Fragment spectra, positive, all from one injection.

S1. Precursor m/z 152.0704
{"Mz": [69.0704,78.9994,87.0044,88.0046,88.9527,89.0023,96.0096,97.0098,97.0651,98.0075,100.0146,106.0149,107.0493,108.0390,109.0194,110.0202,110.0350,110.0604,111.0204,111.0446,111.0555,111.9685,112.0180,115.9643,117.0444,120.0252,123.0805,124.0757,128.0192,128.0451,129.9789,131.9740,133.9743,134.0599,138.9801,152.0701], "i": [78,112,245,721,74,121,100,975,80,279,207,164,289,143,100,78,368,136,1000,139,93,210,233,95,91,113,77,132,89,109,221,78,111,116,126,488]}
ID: Likely formula C8H9NO2 ([M+H]+, ion C8H10NO2+). RT 10.8 min. Energy setting: 30.

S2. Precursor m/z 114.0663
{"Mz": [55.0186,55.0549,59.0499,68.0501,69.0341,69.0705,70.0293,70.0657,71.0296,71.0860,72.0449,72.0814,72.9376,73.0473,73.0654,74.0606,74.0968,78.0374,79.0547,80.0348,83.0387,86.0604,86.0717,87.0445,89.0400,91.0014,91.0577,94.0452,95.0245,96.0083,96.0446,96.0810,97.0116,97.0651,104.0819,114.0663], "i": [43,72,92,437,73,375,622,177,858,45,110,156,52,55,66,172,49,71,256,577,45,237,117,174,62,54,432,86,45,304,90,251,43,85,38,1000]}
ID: Best ion formula, uncertain: C4H8N3O+. This spectrum alone may not be enough to confirm it. The spectrum may be mixed. RT 10.8 min. Energy setting: 30.

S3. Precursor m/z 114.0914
{"Mz": [55.0185,55.0550,59.0499,62.0244,68.0501,69.0342,69.0705,70.0294,70.0657,71.0296,72.0449,72.0814,72.9377,73.0474,73.0653,74.0606,74.0970,78.0373,79.0548,80.0349,86.0605,86.0716,86.0969,87.0446,91.0014,91.0577,94.0454,96.0083,96.0447,96.0811,97.0118,97.0288,97.0651,98.0238,100.0247,114.0915], "i": [8,14,14,8,73,10,65,97,34,165,19,32,7,9,14,27,7,7,47,80,44,19,7,36,8,53,15,55,15,40,7,6,19,8,6,1000], "assignment": ["C3H3O+ (C3H9N lost)","C4H7+ (C2H5NO lost)","C3H7O+ (C3H5N lost)","","C4H6N+ (C2H6O lost)","C4H5O+ (C2H7N lost)","C5H9+ (CH3NO lost)","C3H4NO+ (C3H8 lost)","C4H8N+ (C2H4O lost)","","C3H6NO+ (C3H6 lost)","C4H10N+ (C2H2O lost)","","","C4H9O+ (C2H3N lost)","C3H8NO+ (C3H4 lost)","","","C6H7+ (H2O + NH3 lost)","","C4H8NO+ (C2H4 lost)","","C5H12N+ (CO lost)","","","","","","","C6H10N+ (H2O lost)","","","C6H9O+ (NH3 lost)","","","C6H12NO+ (precursor)"]}
ID: Likely formula C6H11NO ([M+H]+, ion C6H12NO+). Confidence 0.72. The spectrum may be mixed. RT 10.8 min. Energy setting: 30.

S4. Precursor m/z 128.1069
{"Mz": [55.0187,55.0550,56.0502,57.0343,57.0455,57.0706,58.0658,59.0499,60.0452,69.0341,69.0705,70.0657,71.0497,71.0861,72.0813,73.0654,82.0656,83.0498,83.0609,83.0686,83.0861,84.0448,84.0812,85.0072,85.0289,86.0605,86.0968,87.0445,88.0762,100.0760,105.0732,110.0241,110.0602,111.0440,111.1170,128.1070], "i": [61,209,29,61,133,116,41,41,51,69,468,34,73,67,34,119,1000,76,263,49,117,449,52,66,57,194,167,82,30,338,41,85,203,53,108,511], "assignment": ["C3H3O+ (C4H11N lost)","C4H7+ (C3H7NO lost)","","C3H5O+ (C4H9N lost)","","C4H9+ (C3H5NO lost)","C3H8N+ (C4H6O lost)","","C2H6NO+ (C5H8 lost)","C4H5O+ (C3H9N lost)","C5H9+ (C2H5NO lost)","","C4H7O+ (C3H7N lost)","C5H11+ (C2H3NO lost)","","C4H9O+ (C3H5N lost)","C5H8N+ (C2H6O lost)","C5H7O+ (C2H7N lost)","","","C6H11+ (CH3NO lost)","C4H6NO+ (C3H8 lost)","C5H10N+ (C2H4O lost)","","","C4H8NO+ (C3H6 lost)","C5H12N+ (C2H2O lost)","","","C5H10NO+ (C2H4 lost)","","","","","","C7H14NO+ (precursor)"]}
ID: Likely formula C7H13NO ([M+H]+, ion C7H14NO+). Confidence 0.76. The spectrum may be mixed. RT 10.8 min. Energy setting: 30.

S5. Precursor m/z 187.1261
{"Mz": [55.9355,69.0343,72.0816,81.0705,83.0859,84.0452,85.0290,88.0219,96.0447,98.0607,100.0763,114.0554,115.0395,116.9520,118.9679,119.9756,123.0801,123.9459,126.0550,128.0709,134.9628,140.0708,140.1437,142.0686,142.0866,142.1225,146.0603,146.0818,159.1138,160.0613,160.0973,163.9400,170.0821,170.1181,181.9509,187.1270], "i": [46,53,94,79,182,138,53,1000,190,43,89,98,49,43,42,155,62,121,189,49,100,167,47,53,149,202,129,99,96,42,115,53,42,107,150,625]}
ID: Fragments with one fitting formula: 83.0859 C6H11+, 81.0705 C6H9+. No formula scored well. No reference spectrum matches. The spectrum may be mixed. RT 10.8 min. Energy setting: 30.

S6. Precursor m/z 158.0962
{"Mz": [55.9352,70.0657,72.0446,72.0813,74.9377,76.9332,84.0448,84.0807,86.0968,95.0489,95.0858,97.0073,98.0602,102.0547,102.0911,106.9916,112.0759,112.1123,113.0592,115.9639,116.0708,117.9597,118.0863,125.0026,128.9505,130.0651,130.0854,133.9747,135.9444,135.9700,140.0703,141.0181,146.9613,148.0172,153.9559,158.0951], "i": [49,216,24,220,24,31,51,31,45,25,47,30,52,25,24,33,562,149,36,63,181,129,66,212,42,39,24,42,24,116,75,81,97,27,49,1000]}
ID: Fragments with one fitting formula: 130.0651 C9H8N+, 95.0858 C7H11+, 70.0657 C4H8N+. Possible markers: 70.0657 (proline immonium). No formula scored well. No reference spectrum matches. The spectrum may be mixed. RT 10.8 min. Energy setting: 30.

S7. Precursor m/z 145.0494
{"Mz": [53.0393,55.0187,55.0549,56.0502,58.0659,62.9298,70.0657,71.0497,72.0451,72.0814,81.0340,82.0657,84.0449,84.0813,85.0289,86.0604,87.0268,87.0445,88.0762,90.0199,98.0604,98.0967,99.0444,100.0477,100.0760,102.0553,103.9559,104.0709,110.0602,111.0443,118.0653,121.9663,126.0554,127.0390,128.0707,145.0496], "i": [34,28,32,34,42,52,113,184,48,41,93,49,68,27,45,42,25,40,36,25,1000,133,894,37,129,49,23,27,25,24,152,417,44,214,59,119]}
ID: Losses from the precursor: H2O to 127.0390, CH2O2 to 99.0444, C2H2O3 to 71.0497. Fragments with one fitting formula: 127.0390 C6H7O3+, 99.0444 C5H7O2+, 84.0449 C4H6NO+, 81.0340 C5H5O+, 71.0497 C4H7O+. No formula scored well. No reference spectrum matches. RT 10.8 min. Energy setting: 30.

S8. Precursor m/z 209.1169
{"Mz": [84.9602,102.9707,107.0494,135.0804,136.0839,143.9969,209.1167], "i": [95,28,48,1000,52,34,134], "assignment": ["","","C7H7O+ (C5H10O2 lost)","C9H11O+ (C3H6O2 lost)","","","C12H17O3+ (precursor)"]}
ID: Composition C12H17O3+; not identified further. This scan alone may not settle the call. Confidence 0.97. RT 10.8 min. Energy setting: 30.

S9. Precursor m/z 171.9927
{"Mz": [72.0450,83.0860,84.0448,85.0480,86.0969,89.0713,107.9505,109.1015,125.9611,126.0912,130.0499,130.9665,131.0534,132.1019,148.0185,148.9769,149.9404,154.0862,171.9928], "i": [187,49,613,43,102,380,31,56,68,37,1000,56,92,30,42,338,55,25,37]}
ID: No formula scored well. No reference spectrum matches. The spectrum may be mixed. RT 10.8 min. Energy setting: 30.

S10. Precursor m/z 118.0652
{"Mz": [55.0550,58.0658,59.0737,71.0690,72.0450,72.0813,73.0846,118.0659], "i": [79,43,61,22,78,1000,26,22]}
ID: Composition C8H8N+; not identified further. Much of the strong signal is not assigned to this ion. The spectrum may be mixed. RT 10.8 min. Energy setting: 30.

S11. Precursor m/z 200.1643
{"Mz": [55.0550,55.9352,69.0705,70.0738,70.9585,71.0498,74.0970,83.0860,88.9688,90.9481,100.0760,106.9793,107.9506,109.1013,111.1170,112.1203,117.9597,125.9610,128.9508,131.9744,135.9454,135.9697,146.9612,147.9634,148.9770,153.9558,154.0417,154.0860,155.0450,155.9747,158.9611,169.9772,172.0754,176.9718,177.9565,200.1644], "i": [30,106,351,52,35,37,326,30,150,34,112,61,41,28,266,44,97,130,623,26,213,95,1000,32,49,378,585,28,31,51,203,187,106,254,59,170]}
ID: Best ion formula, uncertain: C11H22NO2+. Much of the strong signal is not assigned to this ion. The spectrum may be mixed. RT 10.8 min. Energy setting: 30.

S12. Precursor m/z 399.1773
{"Mz": [57.0707,60.8983,71.0860,71.9388,147.0640,241.0649,399.1772], "i": [15,11,47,11,18,14,1000], "assignment": ["C4H9+","","C5H11+","","","","C21H28NaO6+ (precursor)"]}
ID: Best ion formula, uncertain: C21H28NaO6+. Confidence 0.77. RT 10.8 min. Energy setting: 30.
Structure candidates for C21H28O6 [M+Na]+, most likely first: CCC(C)(C)C(=O)Oc1ccc(C(=O)OCC2CCC3OC3C2)cc1OC (0.12); other (0.88)

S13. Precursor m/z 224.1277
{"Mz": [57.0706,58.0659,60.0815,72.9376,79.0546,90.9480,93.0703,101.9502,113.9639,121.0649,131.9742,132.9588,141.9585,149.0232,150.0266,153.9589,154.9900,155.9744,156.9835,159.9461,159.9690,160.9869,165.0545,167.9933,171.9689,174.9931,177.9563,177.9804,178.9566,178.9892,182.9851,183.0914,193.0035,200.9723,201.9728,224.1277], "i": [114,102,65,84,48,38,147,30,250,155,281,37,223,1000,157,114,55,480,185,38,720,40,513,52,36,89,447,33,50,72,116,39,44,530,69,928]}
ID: Best ion formula, uncertain: C12H18NO3+. Much of the strong signal is not assigned to this ion. The spectrum may be mixed. RT 10.8 min. Energy setting: 30.

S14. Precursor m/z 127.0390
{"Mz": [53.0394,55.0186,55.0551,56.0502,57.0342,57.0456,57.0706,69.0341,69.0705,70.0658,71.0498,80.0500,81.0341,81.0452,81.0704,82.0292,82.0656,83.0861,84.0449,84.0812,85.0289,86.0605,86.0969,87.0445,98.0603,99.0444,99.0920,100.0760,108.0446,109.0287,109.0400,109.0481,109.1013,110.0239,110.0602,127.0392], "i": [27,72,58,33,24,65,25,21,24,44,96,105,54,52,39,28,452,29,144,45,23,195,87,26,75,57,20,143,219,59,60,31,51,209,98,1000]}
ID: Fragments with one fitting formula: 109.0287 C6H5O2+, 99.0444 C5H7O2+, 87.0445 C4H7O2+, 85.0289 C4H5O2+, 82.0292 C4H4NO+, 81.0452 C4H5N2+, 81.0341 C5H5O+, 71.0498 C4H7O+, 57.0342 C3H5O+. No formula scored well. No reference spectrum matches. The spectrum may be mixed. RT 10.8 min. Energy setting: 30.

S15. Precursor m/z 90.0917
{"Mz": [70.0657,72.0450,72.0814,73.0847,90.0917], "i": [61,128,1000,20,641], "assignment": ["","","C4H10N+ (H2O lost)","","C4H12NO+ (precursor)"]}
ID: Likely Dimethylethanolamine, CN(C)CCO (C4H11NO, [M+H]+). Likely class: Organonitrogen compounds. Confidence 0.77. The spectrum may be mixed. RT 10.8 min. Energy setting: 30.
Structure candidates for C4H11NO [M+H]+, most likely first: Dimethylethanolamine, CN(C)CCO (0.77); other (0.23)

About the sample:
Sample origin: Mus musculus
MS platform: Thermo Q Exactive Orbitrap
Method: positive mode
Time: day 21 after surgery
Strain: C57BL/6
Material: kidney
Treatment: unilateral ischemia-reperfusion (UIR)
Run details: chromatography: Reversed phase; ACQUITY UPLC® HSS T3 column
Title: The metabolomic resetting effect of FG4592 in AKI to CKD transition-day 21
